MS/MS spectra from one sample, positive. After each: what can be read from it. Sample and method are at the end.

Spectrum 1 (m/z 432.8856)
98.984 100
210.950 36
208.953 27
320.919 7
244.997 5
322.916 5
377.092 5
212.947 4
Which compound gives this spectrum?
Reads as inorganic or metal-containing ion. Confidence 0.80. Retention 447 s.

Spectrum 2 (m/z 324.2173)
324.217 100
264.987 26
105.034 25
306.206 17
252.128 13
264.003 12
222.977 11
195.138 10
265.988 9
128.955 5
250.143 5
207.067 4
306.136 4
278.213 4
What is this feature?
Ion formula probably C18H30NO4+. Retention 415 s.

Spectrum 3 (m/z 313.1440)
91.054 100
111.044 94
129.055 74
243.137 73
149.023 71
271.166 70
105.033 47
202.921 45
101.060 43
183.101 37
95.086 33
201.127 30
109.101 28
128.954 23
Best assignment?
Ion formula probably C19H21O4+. Confidence 0.66. Retention 405 s.
Assigned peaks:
243.137 C16H19O2+
201.127 C14H17O+
183.101 C10H15O3+
149.023 C8H5O3+
129.055 C6H9O3+
111.044 C6H7O2+
109.101 C8H13+
105.033 C7H5O+
101.060 C5H9O2+
95.086 C7H11+
91.054 C7H7+

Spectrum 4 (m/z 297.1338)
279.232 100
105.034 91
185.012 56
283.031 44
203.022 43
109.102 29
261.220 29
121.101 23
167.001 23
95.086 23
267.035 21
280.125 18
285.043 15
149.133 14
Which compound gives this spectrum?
Mass differences fit C6H8O6 to 121.101. By mass alone: 149.133 C11H17+, 121.101 C9H13+, 109.102 C8H13+, 95.086 C7H11+. Retention 404 s.

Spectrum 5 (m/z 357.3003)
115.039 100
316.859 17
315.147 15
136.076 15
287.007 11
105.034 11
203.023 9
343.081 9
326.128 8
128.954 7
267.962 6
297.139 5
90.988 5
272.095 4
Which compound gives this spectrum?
Ion formula probably C21H41O4+. This scan alone may not settle the call. Confidence 0.85. Retention 426 s.
Assigned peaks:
115.039 C5H7O3+
105.034 C7H5O+

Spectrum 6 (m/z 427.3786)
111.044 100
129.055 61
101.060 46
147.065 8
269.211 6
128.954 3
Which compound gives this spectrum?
C26H51O4+; most likely C26H50O4 as [M+H]+. No structure assigned. Confidence 0.99. Retention 419 s.
Assigned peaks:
269.211 C16H29O3+
147.065 C6H11O4+
129.055 C6H9O3+
111.044 C6H7O2+
101.060 C5H9O2+
Structure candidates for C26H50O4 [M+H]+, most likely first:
bis(8-methylnonyl) hexanedioate, CC(C)CCCCCCCOC(=O)CCCCC(=O)OCCCCCCCC(C)C: 21%
didecyl hexanedioate, CCCCCCCCCCOC(=O)CCCCC(=O)OCCCCCCCCCC: 8%
bis(5-methyl-2-propan-2-ylhexyl) hexanedioate, CC(C)CCC(COC(=O)CCCCC(=O)OCC(CCC(C)C)C(C)C)C(C)C: 3%
not listed: 68%

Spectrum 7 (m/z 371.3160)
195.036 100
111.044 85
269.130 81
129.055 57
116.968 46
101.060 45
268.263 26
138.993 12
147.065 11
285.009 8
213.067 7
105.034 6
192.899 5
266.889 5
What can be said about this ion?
The ion is C22H43O4+. Much of the strong signal is not assigned to this ion. Retention 422 s.

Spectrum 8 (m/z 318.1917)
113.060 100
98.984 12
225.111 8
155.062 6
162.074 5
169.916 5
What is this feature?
Ion formula probably C15H28NO6+. This scan alone may not settle the call. Confidence 0.77. Retention 408 s.
Assigned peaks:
113.060 C6H9O2+

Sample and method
Organism or sample type: Homo sapiens
Acquired on: LTQ Orbitrap Velos
Sample metadata: treatment: mock infection; time: 12 h; material: cultured lung cells, lipid extract; method: lipidomics LC-MS/MS, positive mode, C18 column, LTQ Orbitrap Velos; strain: Calu-3; extract: MPLEx chloroform/methanol, organic phase (lipids)
Dataset: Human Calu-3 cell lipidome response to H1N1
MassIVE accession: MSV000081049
